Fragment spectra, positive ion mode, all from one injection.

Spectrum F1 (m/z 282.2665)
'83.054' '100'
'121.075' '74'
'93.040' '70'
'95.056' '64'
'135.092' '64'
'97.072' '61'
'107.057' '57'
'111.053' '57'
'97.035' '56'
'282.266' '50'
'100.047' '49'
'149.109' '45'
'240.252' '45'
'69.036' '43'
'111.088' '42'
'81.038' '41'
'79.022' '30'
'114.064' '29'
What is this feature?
No annotation. Observed at 361 s.

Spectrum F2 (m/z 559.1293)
'559.131' '100' [C26H25ClN6NaO3S+ (precursor)]
'286.993' '13'
'357.059' '12' [C22H13O3S+]
'225.028' '12'
'301.050' '10'
'300.050' '10'
'223.045' '9'
'299.051' '8'
'285.999' '7' [C11H6ClN3NaO3+]
'224.049' '7'
'284.996' '7'
'358.055' '6'
'227.025' '6'
'361.007' '6'
'355.057' '5'
'282.038' '5'
'226.030' '4'
'267.980' '4'
Which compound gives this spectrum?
Ion formula probably C26H25ClN6NaO3S+. This scan alone may not settle the call. Observed at 372 s.
Ranked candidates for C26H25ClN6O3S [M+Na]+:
- N#CCCN(C1CCCC1)S(=O)(=O)c1ccc(Nc2ncc3c(n2)-c2ccc(Cl)cc2NC(=O)C3)cc1: 8%
- [C-]#[N+]CCN(C1CCCC1)S(=O)(=O)c1ccc(Nc2ncc3c(n2)-c2ccc(Cl)cc2NC(=O)C3)cc1: 3%
- other: 89%

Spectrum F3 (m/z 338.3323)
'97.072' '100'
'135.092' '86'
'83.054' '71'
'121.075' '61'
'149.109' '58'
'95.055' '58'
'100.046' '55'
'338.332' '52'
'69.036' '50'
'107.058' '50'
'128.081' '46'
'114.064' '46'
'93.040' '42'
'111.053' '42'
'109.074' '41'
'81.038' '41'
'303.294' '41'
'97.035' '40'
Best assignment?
Precursor loses H2O + NH3 to 303.294. Low-mass fragments fit 135.092 C8H11N2+. Observed at 410 s.

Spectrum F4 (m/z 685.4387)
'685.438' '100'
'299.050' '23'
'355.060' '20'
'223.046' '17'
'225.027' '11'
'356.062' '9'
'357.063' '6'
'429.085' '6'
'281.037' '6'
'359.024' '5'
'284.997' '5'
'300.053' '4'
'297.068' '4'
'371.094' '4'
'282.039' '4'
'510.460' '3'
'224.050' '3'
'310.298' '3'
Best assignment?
Ion formula probably C42H63NaO4P+. This ion alone may not settle the call. Observed at 447 s.

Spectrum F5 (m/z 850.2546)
'355.061' '100'
'299.049' '33'
'359.020' '32'
'356.062' '29'
'371.093' '28'
'357.058' '25'
'429.082' '24' [C21H17O10+]
'284.998' '19'
'223.047' '17' [C10H9NO5+•]
'372.095' '12'
'360.021' '9'
'300.052' '8'
'430.082' '8' [C13H20NO15+]
'341.009' '8'
'281.037' '8'
'445.113' '7' [C22H21O10+]
'225.027' '7'
'266.984' '6'
Identity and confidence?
Ion formula probably C42H44NO18+. This ion alone may not settle the call. Observed at 460 s.

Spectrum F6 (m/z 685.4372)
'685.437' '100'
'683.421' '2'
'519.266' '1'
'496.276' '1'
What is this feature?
Composition C42H63NaO4P+; not identified further. This ion alone may not settle the call. Observed at 494 s.

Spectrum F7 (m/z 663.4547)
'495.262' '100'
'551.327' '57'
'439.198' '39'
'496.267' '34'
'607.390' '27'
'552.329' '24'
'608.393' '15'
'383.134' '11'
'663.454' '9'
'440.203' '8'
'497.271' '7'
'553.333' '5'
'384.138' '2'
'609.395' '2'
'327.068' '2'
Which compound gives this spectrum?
Composition C42H64O4P+; not identified further. This scan alone may not settle the call. Observed at 498 s.

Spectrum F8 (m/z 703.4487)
'551.326' '100' [C32H49NaO4P+ loss of C10H16O]
'495.264' '87' [C28H41NaO4P+]
'607.391' '78'
'663.455' '53' [C42H64O4P+ loss of HNaO]
'439.201' '20' [C24H33NaO4P+]
'701.412' '11'
'194.985' '11'
'552.327' '9'
'496.266' '7'
'608.402' '5'
'703.445' '5' [C42H65NaO5P+ (precursor)]
'509.448' '3'
'355.060' '3'
Annotation?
Ion formula probably C42H65NaO5P+. Observed at 510 s.

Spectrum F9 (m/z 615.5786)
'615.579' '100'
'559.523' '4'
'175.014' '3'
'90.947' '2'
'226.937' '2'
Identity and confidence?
Reads as inorganic or metal-containing ion. Observed at 530 s.

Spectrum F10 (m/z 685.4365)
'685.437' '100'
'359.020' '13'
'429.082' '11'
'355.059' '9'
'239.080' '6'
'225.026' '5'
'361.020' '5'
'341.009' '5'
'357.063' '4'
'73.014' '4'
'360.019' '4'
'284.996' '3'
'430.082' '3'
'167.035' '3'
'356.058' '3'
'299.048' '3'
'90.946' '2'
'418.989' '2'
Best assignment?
Ion formula probably C42H63NaO4P+. This ion alone may not settle the call. Observed at 531 s.

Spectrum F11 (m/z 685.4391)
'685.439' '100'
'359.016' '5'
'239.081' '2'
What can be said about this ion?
Ion formula probably C42H63NaO4P+. This ion alone may not settle the call. Observed at 537 s.

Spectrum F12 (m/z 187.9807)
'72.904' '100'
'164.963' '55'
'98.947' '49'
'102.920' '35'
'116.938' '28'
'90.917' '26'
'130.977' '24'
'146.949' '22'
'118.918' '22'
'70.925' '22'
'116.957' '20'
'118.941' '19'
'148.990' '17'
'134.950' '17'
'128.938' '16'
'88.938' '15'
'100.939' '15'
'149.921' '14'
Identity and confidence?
Reads as inorganic or metal-containing ion. Observed at 569 s.

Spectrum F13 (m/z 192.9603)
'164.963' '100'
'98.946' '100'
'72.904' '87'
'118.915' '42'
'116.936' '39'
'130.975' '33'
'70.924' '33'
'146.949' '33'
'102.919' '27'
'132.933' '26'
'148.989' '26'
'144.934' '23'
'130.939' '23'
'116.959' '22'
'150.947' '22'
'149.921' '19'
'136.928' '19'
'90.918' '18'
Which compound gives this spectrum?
Reads as inorganic or metal-containing ion. Observed at 570 s.

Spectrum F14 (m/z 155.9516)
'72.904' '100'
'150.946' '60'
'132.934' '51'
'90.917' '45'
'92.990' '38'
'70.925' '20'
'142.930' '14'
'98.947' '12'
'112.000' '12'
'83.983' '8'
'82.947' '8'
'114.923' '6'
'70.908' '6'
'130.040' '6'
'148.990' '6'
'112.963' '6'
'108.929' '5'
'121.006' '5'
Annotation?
Reads as inorganic or metal-containing ion. Observed at 571 s.

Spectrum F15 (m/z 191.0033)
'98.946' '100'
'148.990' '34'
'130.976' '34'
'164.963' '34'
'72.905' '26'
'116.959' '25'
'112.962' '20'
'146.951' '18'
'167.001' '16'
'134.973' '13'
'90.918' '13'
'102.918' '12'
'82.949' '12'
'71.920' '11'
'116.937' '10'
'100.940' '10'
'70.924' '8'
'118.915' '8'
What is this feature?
Reads as inorganic or metal-containing ion. Observed at 572 s.

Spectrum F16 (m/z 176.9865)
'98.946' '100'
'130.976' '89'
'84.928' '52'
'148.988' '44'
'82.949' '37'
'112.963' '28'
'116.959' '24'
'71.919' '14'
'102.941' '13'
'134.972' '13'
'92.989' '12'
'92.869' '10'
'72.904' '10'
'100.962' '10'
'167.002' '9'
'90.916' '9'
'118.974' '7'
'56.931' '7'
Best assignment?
Reads as inorganic or metal-containing ion. Observed at 573 s.

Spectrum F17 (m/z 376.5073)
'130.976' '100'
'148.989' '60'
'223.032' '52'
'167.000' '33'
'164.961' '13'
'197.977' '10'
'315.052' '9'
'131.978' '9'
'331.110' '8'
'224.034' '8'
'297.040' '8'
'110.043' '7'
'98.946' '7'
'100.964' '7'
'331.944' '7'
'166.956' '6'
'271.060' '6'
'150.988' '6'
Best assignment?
Reads as inorganic or metal-containing ion. This scan alone may not settle the call. Observed at 576 s.

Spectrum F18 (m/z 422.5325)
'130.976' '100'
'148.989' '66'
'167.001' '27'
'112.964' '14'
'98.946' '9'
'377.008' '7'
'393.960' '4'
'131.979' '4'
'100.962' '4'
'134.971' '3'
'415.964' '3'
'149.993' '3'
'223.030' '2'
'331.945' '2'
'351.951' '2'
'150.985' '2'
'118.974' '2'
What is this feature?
Reads as inorganic or metal-containing ion. Observed at 581 s.

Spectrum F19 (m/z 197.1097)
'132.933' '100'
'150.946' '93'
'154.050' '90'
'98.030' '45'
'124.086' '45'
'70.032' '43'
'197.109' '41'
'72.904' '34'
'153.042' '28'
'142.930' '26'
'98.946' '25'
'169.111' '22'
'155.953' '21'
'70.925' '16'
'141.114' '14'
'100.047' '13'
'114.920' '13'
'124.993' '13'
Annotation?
Reads as inorganic or metal-containing ion. This scan alone may not settle the call. Observed at 583 s.

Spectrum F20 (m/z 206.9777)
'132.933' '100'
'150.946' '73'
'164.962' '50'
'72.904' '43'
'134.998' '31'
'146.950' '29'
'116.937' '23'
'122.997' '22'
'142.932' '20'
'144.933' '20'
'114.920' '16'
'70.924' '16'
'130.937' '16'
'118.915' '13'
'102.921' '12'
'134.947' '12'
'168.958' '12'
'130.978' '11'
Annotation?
Reads as inorganic or metal-containing ion. Observed at 587 s.

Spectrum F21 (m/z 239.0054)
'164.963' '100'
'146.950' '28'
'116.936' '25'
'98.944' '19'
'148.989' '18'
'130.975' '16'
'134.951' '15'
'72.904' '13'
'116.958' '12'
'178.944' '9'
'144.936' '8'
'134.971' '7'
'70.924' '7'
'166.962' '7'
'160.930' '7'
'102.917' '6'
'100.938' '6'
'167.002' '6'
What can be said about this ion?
Reads as inorganic or metal-containing ion. Observed at 590 s.

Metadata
Species: Staphylococcus sp.
Instrument: impact HD
Study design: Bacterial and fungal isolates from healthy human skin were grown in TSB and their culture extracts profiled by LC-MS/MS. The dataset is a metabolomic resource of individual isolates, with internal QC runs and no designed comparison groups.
Sample: material: culture extract of skin isolate; medium: TSB; setting: human skin isolate; extract: SPE HLB, 100% MeOH elution
Project: Human Skin Microbiome Isolates
